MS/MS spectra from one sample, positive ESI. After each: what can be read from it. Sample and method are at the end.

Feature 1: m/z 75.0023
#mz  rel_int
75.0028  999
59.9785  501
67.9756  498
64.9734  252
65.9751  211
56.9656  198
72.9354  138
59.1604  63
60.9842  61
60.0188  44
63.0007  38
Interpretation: Likely inorganic or metal-containing ion. Eluted at 1233 s.

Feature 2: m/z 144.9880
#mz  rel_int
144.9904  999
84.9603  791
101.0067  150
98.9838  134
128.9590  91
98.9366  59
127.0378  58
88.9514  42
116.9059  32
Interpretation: Likely inorganic or metal-containing ion. Eluted at 1233 s.

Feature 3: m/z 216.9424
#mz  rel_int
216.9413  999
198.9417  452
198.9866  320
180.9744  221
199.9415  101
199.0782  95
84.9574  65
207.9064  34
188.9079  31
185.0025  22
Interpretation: Likely inorganic or metal-containing ion. Eluted at 1234 s.

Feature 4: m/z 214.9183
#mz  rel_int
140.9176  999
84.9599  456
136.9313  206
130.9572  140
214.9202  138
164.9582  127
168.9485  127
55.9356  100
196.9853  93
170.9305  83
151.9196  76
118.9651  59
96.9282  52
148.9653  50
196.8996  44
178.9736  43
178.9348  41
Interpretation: Likely inorganic or metal-containing ion. Eluted at 1235 s.

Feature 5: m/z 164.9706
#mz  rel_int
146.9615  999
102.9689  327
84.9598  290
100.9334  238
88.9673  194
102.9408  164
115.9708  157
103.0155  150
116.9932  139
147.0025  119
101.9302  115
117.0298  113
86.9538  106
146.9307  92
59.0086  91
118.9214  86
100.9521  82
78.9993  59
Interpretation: Likely inorganic or metal-containing ion. Eluted at 1235 s.

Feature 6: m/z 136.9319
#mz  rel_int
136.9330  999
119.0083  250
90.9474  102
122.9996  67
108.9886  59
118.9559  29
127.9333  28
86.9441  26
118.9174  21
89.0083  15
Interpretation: Likely inorganic or metal-containing ion. This scan alone may not settle the call. Eluted at 1235 s.

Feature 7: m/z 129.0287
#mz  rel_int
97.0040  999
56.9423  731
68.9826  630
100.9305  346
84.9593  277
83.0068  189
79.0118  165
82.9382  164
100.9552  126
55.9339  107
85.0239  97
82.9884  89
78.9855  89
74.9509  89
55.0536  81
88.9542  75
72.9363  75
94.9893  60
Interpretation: Likely inorganic or metal-containing ion. This scan alone may not settle the call. Eluted at 1236 s.

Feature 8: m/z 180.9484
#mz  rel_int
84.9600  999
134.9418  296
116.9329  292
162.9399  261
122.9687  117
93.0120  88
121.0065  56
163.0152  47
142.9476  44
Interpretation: Likely inorganic or metal-containing ion. Eluted at 1236 s.

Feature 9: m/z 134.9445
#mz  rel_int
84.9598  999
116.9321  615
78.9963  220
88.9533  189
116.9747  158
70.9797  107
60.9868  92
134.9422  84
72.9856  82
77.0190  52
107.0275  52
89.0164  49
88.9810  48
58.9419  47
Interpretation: Likely inorganic or metal-containing ion. Eluted at 1237 s.

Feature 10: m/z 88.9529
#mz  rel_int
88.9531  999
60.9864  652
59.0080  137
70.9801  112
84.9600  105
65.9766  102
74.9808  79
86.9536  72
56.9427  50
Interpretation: Likely inorganic or metal-containing ion. Eluted at 1238 s.

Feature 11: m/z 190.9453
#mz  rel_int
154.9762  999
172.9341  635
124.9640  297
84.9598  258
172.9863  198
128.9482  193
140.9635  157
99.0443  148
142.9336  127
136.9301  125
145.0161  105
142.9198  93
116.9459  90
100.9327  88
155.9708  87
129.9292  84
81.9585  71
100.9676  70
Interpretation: Likely inorganic or metal-containing ion. Eluted at 1238 s.

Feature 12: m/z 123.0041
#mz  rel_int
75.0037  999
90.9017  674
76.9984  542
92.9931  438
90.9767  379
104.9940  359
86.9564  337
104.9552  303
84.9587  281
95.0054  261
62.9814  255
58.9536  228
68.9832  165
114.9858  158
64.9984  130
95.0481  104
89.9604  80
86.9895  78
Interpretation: Mass differences fit H2O to 104.9940, CH2O to 92.9931, CH4O to 90.9767, CH2O2 to 76.9984. Eluted at 1239 s.

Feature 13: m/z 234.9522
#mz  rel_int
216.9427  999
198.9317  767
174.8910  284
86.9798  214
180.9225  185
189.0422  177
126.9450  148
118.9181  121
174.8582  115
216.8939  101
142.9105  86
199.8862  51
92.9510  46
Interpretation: Likely inorganic or metal-containing ion. Eluted at 1240 s.

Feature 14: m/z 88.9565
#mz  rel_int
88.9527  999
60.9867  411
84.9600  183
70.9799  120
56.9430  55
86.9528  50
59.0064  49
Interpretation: Likely inorganic or metal-containing ion. Eluted at 1241 s.

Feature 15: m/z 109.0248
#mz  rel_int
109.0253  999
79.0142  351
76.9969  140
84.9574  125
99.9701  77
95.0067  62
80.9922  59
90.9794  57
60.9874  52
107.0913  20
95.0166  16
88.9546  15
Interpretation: Mass differences fit C2H4 to 80.9922, CH2O to 79.0142. Eluted at 1241 s.

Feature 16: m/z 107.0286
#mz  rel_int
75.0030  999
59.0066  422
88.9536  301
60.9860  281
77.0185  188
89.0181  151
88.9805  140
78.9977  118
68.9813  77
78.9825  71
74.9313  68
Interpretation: Mass differences fit H2O to 89.0181, CH2O to 77.0185, CH4O to 75.0030, C2H6O to 60.9860. Eluted at 1242 s.

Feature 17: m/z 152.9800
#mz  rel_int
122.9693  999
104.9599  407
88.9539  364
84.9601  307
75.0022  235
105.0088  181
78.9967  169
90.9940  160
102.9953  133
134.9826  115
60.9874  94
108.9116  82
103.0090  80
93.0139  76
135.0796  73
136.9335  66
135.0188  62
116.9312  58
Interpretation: Likely inorganic or metal-containing ion. Eluted at 1244 s.

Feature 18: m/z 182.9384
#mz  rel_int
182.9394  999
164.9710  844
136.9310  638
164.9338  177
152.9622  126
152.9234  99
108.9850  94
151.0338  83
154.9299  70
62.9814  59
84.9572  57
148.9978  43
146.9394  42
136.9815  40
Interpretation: Likely inorganic or metal-containing ion. Eluted at 1250 s.

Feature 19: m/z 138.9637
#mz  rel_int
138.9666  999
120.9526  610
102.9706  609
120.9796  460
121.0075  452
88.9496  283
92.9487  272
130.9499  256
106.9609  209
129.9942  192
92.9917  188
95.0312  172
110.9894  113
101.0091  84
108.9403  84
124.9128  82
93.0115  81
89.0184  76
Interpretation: Likely inorganic or metal-containing ion. This scan alone may not settle the call. Eluted at 1251 s.

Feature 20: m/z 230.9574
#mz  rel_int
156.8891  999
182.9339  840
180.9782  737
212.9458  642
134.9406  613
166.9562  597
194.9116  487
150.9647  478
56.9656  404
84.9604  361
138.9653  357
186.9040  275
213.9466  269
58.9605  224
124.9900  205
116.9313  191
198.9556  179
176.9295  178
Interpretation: Likely inorganic or metal-containing ion. Eluted at 1254 s.

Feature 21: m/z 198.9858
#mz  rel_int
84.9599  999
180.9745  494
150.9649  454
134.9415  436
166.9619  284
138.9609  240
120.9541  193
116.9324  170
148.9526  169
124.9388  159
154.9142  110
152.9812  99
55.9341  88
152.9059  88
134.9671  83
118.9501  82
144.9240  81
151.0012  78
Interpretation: Likely inorganic or metal-containing ion. Eluted at 1261 s.

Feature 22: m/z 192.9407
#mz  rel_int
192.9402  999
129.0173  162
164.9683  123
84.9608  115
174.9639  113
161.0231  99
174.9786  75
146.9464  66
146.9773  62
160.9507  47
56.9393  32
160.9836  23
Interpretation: Likely inorganic or metal-containing ion. Eluted at 1263 s.

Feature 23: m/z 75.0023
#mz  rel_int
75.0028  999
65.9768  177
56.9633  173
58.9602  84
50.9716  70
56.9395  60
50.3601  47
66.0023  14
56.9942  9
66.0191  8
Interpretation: Likely inorganic or metal-containing ion. Eluted at 1264 s.

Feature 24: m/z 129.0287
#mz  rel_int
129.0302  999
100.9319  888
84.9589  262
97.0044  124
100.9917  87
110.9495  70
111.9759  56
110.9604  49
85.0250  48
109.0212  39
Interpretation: Likely inorganic or metal-containing ion. Eluted at 1265 s.

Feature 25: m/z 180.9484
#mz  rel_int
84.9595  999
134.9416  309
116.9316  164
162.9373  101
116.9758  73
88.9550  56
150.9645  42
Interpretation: Likely inorganic or metal-containing ion. Eluted at 1267 s.

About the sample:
Source: Mus musculus
MS platform: 6545 Q-TOF LC/MS
Preparation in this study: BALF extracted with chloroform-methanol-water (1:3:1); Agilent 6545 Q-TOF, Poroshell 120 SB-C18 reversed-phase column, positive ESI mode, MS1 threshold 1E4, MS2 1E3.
Run details: latitude and longitude as deposited: 40.00 N, 83.02 W; health: ARDS; extract: chloroform-methanol-water (1:3:1); material: bronchoalveolar lavage fluid; treatment: ARDS, sham treatment
Study: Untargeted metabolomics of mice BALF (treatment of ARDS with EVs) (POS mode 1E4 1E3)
